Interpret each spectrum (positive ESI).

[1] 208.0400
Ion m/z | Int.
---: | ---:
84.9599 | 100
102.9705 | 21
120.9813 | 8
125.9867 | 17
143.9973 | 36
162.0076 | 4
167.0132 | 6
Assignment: Probably not a sample metabolite as such: calcium adduct ion, CaC7H10N3O2+. (p = 0.80). RT 236 s.

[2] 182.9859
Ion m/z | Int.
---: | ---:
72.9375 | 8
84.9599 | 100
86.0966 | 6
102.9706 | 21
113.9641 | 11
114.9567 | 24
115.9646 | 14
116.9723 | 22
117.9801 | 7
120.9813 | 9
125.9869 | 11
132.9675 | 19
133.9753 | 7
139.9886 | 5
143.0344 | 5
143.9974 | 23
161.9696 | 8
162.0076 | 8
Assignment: Likely inorganic or metal-containing ion. (p = 0.80). RT 238 s.

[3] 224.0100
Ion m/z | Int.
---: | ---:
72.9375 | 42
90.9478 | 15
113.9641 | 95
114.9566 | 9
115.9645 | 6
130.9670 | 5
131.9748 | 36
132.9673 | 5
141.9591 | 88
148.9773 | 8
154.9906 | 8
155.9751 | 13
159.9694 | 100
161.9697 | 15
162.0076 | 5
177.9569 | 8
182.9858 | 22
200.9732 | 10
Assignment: Likely inorganic or metal-containing ion. (p = 0.80). RT 242 s.

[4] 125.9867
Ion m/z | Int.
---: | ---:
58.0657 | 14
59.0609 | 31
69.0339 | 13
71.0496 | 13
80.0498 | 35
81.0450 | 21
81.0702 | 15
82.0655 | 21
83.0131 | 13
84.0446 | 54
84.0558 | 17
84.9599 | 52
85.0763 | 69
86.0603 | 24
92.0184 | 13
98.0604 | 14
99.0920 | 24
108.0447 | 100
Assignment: Formula: undetermined. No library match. RT 243 s.

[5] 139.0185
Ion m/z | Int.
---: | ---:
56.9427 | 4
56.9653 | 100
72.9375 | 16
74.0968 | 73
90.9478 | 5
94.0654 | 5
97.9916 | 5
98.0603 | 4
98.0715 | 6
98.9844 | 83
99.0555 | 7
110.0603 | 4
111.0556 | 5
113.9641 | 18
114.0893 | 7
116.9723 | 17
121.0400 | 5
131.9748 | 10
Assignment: Formula: undetermined. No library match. RT 243 s.

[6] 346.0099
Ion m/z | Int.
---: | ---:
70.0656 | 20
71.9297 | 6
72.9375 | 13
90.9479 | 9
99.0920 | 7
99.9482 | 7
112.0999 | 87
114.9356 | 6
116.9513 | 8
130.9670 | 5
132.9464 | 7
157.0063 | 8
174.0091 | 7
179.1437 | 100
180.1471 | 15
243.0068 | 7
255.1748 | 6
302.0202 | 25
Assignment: Probably not a sample metabolite as such: iron adduct ion, FeC10H14N2O8+. (p = 0.70). RT 245 s.

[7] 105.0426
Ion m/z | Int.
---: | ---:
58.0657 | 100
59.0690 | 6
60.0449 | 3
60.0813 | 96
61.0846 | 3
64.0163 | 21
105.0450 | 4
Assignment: Ion formula C4H6N2Na+; adduct and structure open. Another ion of the same compound would help confirm this. RT 245 s.

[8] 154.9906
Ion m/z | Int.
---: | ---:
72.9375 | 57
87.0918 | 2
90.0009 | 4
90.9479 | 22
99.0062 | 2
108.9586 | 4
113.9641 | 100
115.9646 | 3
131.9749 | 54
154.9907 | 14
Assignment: Likely inorganic or metal-containing ion. (p = 0.80). RT 246 s.

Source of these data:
Species: Mus musculus
Acquired on: Q Exactive
Study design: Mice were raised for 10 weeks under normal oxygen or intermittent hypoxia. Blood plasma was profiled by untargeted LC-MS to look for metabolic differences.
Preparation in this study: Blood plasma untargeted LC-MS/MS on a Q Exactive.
Time: 10 weeks
Material: blood plasma
Study: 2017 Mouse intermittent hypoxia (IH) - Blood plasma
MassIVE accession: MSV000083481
